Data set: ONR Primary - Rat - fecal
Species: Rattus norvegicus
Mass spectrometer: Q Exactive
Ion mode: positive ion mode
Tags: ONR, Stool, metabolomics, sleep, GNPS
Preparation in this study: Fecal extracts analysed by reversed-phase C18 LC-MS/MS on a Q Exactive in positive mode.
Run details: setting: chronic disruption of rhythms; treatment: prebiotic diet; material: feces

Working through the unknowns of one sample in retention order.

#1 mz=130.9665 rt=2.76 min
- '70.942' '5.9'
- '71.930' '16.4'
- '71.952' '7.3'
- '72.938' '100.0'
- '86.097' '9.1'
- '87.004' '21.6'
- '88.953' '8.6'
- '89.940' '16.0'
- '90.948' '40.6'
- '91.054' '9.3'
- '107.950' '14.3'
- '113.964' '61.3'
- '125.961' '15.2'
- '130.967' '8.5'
Likely inorganic or metal-containing ion. Estimated probability 0.80.

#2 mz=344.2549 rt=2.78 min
- '72.081' '40.9' [C4H10N+]
- '86.097' '100.0' [C5H12N+]
- '170.082' '4.3' [C8H12NO3+]
- '185.165' '76.7' [C10H21N2O+]
- '186.169' '4.3'
- '188.092' '4.4' [C8H14NO4+]
- '213.160' '25.0' [C11H21N2O2+]
- '245.187' '6.7' [C12H25N2O3+ (loss of C5H9NO)]
- '326.160' '4.3'
Tentatively Val-Leu-Ile, CCC(C)C(NC(=O)C(CC(C)C)NC(=O)C(N)C(C)C)C(=O)O or a related isomer (C17H33N3O4, [M+H]+). Class: Polypeptides. Estimated probability 0.52.
Candidates for C17H33N3O4 [M+H]+, with the chance of each: Val-Ile-Ile, CCC(C)C(NC(=O)C(NC(=O)C(N)C(C)C)C(C)CC)C(=O)O (0.06); Val-Ile-Leu, CCC(C)C(NC(=O)C(N)C(C)C)C(=O)NC(CC(C)C)C(=O)O (0.04); Val-Leu-Ile, CCC(C)C(NC(=O)C(CC(C)C)NC(=O)C(N)C(C)C)C(=O)O (0.03); none of these (0.87)

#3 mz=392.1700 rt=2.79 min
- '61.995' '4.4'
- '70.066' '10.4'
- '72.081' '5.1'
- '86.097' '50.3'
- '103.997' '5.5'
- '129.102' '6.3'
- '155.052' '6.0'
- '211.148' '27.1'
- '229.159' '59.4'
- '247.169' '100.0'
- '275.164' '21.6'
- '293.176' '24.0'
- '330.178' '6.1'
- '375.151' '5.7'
Ranked ion formulas (unconfirmed): C20H26NO7+ (score 0.90, explains 76%). Under C20H26NO7+: peaks explained: 293.176 C17H25O4+, 275.164 C17H23O3+, 247.169 C16H23O2+, 229.159 C16H21O+, 211.148 C16H19+. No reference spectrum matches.

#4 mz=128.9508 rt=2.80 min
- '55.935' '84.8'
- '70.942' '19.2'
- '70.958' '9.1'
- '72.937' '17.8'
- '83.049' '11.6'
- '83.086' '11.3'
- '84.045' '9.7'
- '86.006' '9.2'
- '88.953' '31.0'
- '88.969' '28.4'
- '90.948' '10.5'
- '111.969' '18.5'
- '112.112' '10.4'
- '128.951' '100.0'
Reads as iron adduct ion (FeC2H3NO2+). Estimated probability 0.97.

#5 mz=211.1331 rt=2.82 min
- '55.055' '49.3' [C4H7+]
- '81.034' '88.6' [C5H5O+]
- '81.070' '35.7' [C6H9+]
- '83.049' '35.0' [C5H7O+]
- '83.086' '79.3' [C6H11+]
- '95.049' '41.0' [C6H7O+]
- '126.092' '49.7'
- '169.102' '87.6'
- '175.112' '41.9' [C12H15O+ (loss of 2 H2O)]
- '182.109' '58.6'
- '183.117' '100.0'
- '193.123' '64.5' [C12H17O2+ (loss of H2O)]
- '194.118' '60.4'
- '211.132' '44.5' [C12H19O3+ precursor]
Likely formula C12H18O3 ([M+H]+, ion C12H19O3+). Estimated probability 0.93.
Candidates for C12H18O3 [M+H]+, with the chance of each: 2-furan-octanoic acid, O=C(O)CCCCCCCc1ccco1 (0.48); none of these (0.52)

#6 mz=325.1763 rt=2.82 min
- '83.086' '6.0' [C6H11+]
- '126.092' '10.9' [C7H12NO+]
- '136.076' '12.0' [C8H10NO+]
- '164.071' '100.0' [C9H10NO2+]
- '165.074' '5.8'
- '182.081' '67.1' [C9H12NO3+]
- '183.085' '3.7'
Tentative composition C16H25N2O5+. This spectrum alone may not be enough to confirm it. Estimated probability 0.59.

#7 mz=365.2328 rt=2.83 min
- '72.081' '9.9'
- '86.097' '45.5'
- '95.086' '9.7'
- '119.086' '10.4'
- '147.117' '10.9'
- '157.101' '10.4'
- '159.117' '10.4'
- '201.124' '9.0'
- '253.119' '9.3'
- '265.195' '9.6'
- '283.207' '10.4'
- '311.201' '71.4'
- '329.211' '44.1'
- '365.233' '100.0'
Precursor loses 2 H2O to 329.211, 3 H2O to 311.201. Fragments with one fitting formula: 159.117 C12H15+, 157.101 C12H13+, 147.117 C11H15+, 119.086 C9H11+, 95.086 C7H11+, 86.097 C5H12N+, 72.081 C4H10N+. Formula: undetermined. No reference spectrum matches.

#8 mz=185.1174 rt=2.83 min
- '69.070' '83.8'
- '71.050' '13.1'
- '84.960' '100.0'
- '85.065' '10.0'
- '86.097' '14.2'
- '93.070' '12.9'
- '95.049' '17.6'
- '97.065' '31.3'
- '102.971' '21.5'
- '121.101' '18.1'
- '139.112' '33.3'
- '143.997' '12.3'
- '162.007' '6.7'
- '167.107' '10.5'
Precursor loses H2O to 167.107, CH2O2 to 139.112, CH2O2 + H2O to 121.101. Fragments with one fitting formula: 167.107 C10H15O2+, 139.112 C9H15O+, 121.101 C9H13+, 97.065 C6H9O+, 95.049 C6H7O+, 93.070 C7H9+, 85.065 C5H9O+, 71.050 C4H7O+, 69.070 C5H9+. Formula: undetermined. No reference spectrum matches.

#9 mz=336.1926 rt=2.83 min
- '70.065' '8.9' [C4H8N+]
- '81.070' '7.0' [C6H9+]
- '84.081' '7.5' [C5H10N+]
- '86.097' '100.0' [C5H12N+]
- '97.065' '5.2' [C6H9O+]
- '120.081' '52.6' [C8H10N+]
- '126.056' '7.6' [C6H8NO2+]
- '129.103' '8.3' [C6H13N2O+]
- '139.112' '6.9' [C9H15O+]
- '166.086' '23.6' [C9H12NO2+]
- '177.102' '43.9' [C10H13N2O+]
- '223.108' '9.9' [C11H15N2O3+]
- '247.086' '10.0'
- '265.759' '5.8'
Tentatively Ile-Gly-Phe, CCC(C)C(N)C(=O)NCC(=O)NC(Cc1ccccc1)C(=O)O or a related isomer (C17H25N3O4, [M+H]+). Class: Polypeptides. Estimated probability 0.57.
Candidates for C17H25N3O4 [M+H]+, with the chance of each: Ile-Gly-Phe, CCC(C)C(N)C(=O)NCC(=O)NC(Cc1ccccc1)C(=O)O (0.57); Leu-Gly-Phe, CC(C)CC(N)C(=O)NCC(=O)NC(Cc1ccccc1)C(=O)O (0.15); none of these (0.28)

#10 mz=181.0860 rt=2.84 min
- '55.055' '6.7' [C4H7+]
- '67.055' '7.7' [C5H7+]
- '79.055' '18.8' [C6H7+]
- '81.070' '6.9' [C6H9+]
- '83.049' '29.4' [C5H7O+ (loss of C5H6O2)]
- '97.029' '42.4' [C5H5O2+ (loss of C5H8O)]
- '107.086' '41.5' [C8H11+ (loss of C2H2O3)]
- '111.044' '42.3' [C6H7O2+ (loss of C4H6O)]
- '125.096' '13.7' [C8H13O+ (loss of C2O2)]
- '129.055' '15.1' [C6H9O3+ (loss of C4H4)]
- '135.080' '11.1' [C9H11O+ (loss of CH2O2)]
- '136.076' '88.9'
- '153.091' '46.1' [C9H13O2+ (loss of CO)]
- '164.071' '100.0'
Tentative composition C10H13O3+. Estimated probability 0.73.

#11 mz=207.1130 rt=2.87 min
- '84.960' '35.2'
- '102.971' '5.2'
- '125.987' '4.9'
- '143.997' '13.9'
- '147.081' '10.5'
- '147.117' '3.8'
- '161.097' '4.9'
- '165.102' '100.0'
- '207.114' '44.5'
Reads as calcium adduct ion (CaC5H19N4O2+). Estimated probability 0.59.

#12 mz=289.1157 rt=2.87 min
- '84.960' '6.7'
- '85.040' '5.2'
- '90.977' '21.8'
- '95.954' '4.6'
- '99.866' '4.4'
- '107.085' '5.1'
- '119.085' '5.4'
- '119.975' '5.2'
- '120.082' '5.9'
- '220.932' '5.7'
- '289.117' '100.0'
The ion is C13H18N2NaO4+. Another ion of the same compound would help confirm this.

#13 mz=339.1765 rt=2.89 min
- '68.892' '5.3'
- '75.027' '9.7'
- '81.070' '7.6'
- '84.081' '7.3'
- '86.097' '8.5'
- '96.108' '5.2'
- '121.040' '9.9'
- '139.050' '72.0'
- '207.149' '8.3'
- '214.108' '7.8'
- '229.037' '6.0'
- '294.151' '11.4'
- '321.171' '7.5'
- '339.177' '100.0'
Fragments with one fitting formula: 139.050 C6H7N2O2+, 86.097 C5H12N+, 84.081 C5H10N+, 81.070 C6H9+. Formula: undetermined. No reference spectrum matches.

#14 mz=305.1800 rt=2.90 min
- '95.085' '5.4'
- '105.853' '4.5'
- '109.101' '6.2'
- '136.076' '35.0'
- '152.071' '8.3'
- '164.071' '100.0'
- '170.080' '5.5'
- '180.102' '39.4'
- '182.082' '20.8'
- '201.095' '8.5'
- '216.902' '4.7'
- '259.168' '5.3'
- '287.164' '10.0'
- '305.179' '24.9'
Fragments with one fitting formula: 109.101 C8H13+, 95.085 C7H11+. Formula: undetermined. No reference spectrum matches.

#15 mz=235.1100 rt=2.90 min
- '119.086' '6.6' [C9H11+]
- '133.101' '10.8' [C10H13+]
- '143.086' '6.7' [C11H11+ (loss of CH4N2O3)]
- '147.092' '7.2' [C9H11N2+ (loss of C3H4O3)]
- '147.116' '6.8' [C11H15+ (loss of CN2O3)]
- '157.101' '7.1'
- '171.117' '7.4'
- '175.112' '11.5'
- '189.103' '11.3' [C11H13N2O+ (loss of CH2O2)]
- '189.128' '8.0'
- '191.081' '64.0' [C10H11N2O2+ (loss of C2H4O)]
- '217.098' '90.6' [C12H13N2O2+ (loss of H2O)]
- '217.120' '15.5'
- '235.108' '100.0' [C12H15N2O3+ precursor]
Likely formula C12H14N2O3 ([M+H]+, ion C12H15N2O3+). Estimated probability 0.81.

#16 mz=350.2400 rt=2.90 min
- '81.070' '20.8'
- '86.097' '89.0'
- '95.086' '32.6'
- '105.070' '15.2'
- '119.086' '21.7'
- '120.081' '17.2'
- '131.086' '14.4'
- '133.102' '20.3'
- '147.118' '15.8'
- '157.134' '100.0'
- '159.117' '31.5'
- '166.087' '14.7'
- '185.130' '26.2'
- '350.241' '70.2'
Fragments with one fitting formula: 157.134 C8H17N2O+, 147.118 C11H15+, 133.102 C10H13+, 131.086 C10H11+, 120.081 C8H10N+, 119.086 C9H11+, 105.070 C8H9+, 95.086 C7H11+, 86.097 C5H12N+, 81.070 C6H9+. Ranked ion formulas (unconfirmed): C14H32N5O5+ (score 0.23, explains 85%). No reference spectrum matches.

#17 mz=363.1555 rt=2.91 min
- '120.081' '3.8'
- '136.076' '5.8' [C8H10NO+]
- '152.071' '42.3' [C8H10NO2+]
- '166.087' '38.1' [C9H12NO2+]
- '194.081' '100.0' [C10H12NO3+]
- '195.085' '5.0'
- '275.138' '11.4'
- '303.134' '11.9' [C16H19N2O4+ (loss of C2H4O2)]
- '317.149' '3.8'
- '327.197' '3.9'
- '345.144' '9.2' [C18H21N2O5+ (loss of H2O)]
- '363.153' '6.4' [C18H23N2O6+ precursor]
Tentative composition C18H23N2O6+. Estimated probability 0.50.

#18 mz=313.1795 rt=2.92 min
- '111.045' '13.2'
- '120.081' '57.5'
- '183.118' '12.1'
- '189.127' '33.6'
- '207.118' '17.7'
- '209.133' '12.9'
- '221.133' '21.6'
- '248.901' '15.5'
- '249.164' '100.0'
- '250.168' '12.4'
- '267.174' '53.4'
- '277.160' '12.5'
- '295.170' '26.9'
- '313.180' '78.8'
Precursor loses H2O to 295.170, 2 H2O to 277.160, CH2O2 to 267.174, CH2O2 + H2O to 249.164. Fragments with one fitting formula: 120.081 C8H10N+, 111.045 C6H7O2+. Formula: undetermined. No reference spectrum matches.

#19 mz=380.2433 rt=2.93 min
- '66.991' '6.0'
- '74.061' '10.0' [C3H8NO+]
- '86.097' '28.2' [C5H12N+]
- '98.087' '5.1'
- '98.122' '5.8'
- '120.081' '9.7' [C8H10N+]
- '138.011' '5.4'
- '215.140' '7.0'
- '221.130' '8.0'
- '224.165' '7.4' [C13H22NO2+]
- '260.186' '66.3' [C13H26NO4+]
- '380.246' '100.0' [C21H34NO5+ precursor]
Tentative composition C21H34NO5+. Estimated probability 0.65.
Candidates for C21H33NO5 [M+H]+, with the chance of each: Cc1ccc(C(C)C)c(OCC(=O)OCCCN(C)C)c1C(=O)OC(C)C (0.11); none of these (0.89)

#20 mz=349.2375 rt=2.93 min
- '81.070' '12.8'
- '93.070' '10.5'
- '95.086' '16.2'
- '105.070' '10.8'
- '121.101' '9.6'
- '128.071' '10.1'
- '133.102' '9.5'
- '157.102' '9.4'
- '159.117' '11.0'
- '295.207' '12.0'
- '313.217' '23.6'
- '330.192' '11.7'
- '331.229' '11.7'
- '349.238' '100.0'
Precursor loses H2O to 331.229, 2 H2O to 313.217, 3 H2O to 295.207. Fragments with one fitting formula: 159.117 C12H15+, 157.102 C12H13+, 133.102 C10H13+, 128.071 C6H10NO2+, 121.101 C9H13+, 105.070 C8H9+, 95.086 C7H11+, 93.070 C7H9+, 81.070 C6H9+. Formula: undetermined. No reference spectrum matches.

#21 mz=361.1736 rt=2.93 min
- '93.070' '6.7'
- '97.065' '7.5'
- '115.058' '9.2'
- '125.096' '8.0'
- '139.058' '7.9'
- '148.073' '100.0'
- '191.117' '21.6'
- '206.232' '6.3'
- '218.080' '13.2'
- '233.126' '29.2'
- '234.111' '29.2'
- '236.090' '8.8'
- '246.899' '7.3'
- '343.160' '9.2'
Fragments with one fitting formula: 125.096 C8H13O+, 97.065 C6H9O+, 93.070 C7H9+. Ranked ion formulas (unconfirmed): C17H26N2NaO5+ (score 0.35, explains 58%). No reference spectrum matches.

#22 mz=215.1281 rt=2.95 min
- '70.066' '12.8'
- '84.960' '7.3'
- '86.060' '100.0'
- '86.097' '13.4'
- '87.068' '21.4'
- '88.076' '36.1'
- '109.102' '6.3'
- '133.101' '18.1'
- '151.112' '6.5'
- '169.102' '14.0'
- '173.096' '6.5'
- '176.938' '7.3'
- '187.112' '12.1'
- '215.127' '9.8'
Fragments with one fitting formula: 151.112 C10H15O+, 109.102 C8H13+, 86.097 C5H12N+, 70.066 C4H8N+. Formula: undetermined. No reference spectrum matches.

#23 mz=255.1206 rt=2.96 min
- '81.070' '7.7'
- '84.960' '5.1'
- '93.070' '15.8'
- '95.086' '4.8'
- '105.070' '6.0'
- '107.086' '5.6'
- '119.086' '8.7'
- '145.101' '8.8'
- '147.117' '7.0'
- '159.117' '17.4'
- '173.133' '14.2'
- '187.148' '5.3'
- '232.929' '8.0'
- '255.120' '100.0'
Likely inorganic or metal-containing ion. A better scan would help confirm this. Estimated probability 0.78.

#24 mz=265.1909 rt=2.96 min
- '55.055' '21.5' [C4H7+]
- '59.050' '4.0' [C3H7O+]
- '83.049' '10.8' [C5H7O+]
- '101.060' '39.0' [C5H9O2+]
- '109.076' '12.4' [C6H9N2+]
- '165.139' '53.5' [C10H17N2+]
- '166.142' '2.5'
- '209.129' '3.3' [C11H17N2O2+ (loss of C4H8)]
- '265.191' '100.0' [C15H25N2O2+ precursor]
Tentative composition C15H25N2O2+. Estimated probability 0.63.

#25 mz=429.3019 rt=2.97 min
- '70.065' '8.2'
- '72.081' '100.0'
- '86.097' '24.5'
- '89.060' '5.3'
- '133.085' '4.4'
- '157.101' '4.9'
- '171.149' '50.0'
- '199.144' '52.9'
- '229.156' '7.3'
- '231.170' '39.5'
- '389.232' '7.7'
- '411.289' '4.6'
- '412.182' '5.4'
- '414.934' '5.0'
Fragments with one fitting formula: 89.060 C4H9O2+, 86.097 C5H12N+, 72.081 C4H10N+, 70.065 C4H8N+. Formula: undetermined. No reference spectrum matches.

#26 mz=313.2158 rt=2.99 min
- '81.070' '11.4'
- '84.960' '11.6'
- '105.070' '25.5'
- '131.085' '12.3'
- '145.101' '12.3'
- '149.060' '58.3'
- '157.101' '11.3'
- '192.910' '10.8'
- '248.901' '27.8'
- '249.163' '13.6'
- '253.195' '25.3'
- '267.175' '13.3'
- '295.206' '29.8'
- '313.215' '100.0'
Precursor loses H2O to 295.206, C2H6O to 267.175, C2H4O2 to 253.195. Fragments with one fitting formula: 157.101 C12H13+, 145.101 C11H13+, 131.085 C10H11+, 105.070 C8H9+, 81.070 C6H9+. Formula: undetermined. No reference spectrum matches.

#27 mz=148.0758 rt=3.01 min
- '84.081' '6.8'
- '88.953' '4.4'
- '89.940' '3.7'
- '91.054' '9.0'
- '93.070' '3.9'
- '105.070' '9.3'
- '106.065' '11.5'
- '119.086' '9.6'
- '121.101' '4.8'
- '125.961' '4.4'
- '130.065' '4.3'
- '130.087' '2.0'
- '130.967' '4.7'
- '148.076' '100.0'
The ion is C9H10NO+.

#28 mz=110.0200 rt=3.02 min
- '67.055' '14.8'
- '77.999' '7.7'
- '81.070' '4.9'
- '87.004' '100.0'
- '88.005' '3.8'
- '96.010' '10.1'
Reads as magnesium adduct ion (MgC2H4N3O+). A better scan would help confirm this. Estimated probability 0.90.

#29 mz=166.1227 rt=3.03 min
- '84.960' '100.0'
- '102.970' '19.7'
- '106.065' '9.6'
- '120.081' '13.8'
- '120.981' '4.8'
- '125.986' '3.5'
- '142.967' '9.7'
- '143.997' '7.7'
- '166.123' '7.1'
Tentative composition C10H16NO+. Much of the strong signal is not assigned to this ion.
